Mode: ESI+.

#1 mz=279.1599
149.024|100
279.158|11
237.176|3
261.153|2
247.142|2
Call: C16H23O4+; most likely C16H22O4 as [M+H]+. No structure assigned. Likely class: Benzene and substituted derivatives. Confidence 0.89. Retention time: 809 s.
Chance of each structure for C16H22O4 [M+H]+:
Dibutyl phthalate, CCCCOC(=O)c1ccccc1C(=O)OCCCC, p=0.30
Diisobutyl phthalate, CC(C)COC(=O)c1ccccc1C(=O)OCC(C)C, p=0.06
Octyl hydrogen phthalate, CCCCCCCCOC(=O)c1ccccc1C(=O)O, p=0.05
none of these, p=0.59
Peaks:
149.024 C8H5O3+
279.158 precursor

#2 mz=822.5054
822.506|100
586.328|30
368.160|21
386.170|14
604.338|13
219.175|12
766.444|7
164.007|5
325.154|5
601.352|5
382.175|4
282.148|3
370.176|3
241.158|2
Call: C48H69N3NaO7+; most likely C48H69N3O7 as [M+Na]+. No structure assigned. Confidence 0.89. Retention time: 811 s.
Chance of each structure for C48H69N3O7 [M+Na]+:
CC(C)(C)c1cc(Cn2c(=O)n(Cc3cc(C(C)(C)C)c(O)c(C(C)(C)C)c3)c(=O)n(Cc3cc(C(C)(C)C)c(O)c(C(C)(C)CO)c3)c2=O)cc(C(C)(C)C)c1O (in silico), p=0.07
CC(C)(C)c1cc(Cn2c(=O)n(Cc3cc(C(C)(C)C)c(O)c(C(C)(C)C)c3)c(=O)n(C(O)c3cc(C(C)(C)C)c(O)c(C(C)(C)C)c3)c2=O)cc(C(C)(C)C)c1O (in silico), p=0.04
CC(C)(C)c1cc(Cn2c(=O)n(Cc3cc(C(C)(C)C)c(O)c(C(C)(C)C)c3)c(=O)n(Cc3cc(C(C)(C)C)c(O)c(C(C)(C)C)c3O)c2=O)cc(C(C)(C)C)c1O (in silico), p=0.04
none of these, p=0.85
Peaks:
164.007 C4H3N3NaO3+
219.175 C15H23O+
766.444 C44H61N3NaO7+
822.506 precursor

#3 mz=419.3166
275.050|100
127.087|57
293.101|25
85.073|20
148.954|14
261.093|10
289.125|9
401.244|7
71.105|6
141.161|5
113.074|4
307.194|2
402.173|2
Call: Tentative composition C26H43O4+. This scan alone may not settle the call. Much of the strong signal is not assigned to this ion. Retention time: 816 s.

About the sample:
MS platform: LTQ Velos ETD
Method: LC-MS/MS lipidomics, positive mode
Run type: pooled QC
Study: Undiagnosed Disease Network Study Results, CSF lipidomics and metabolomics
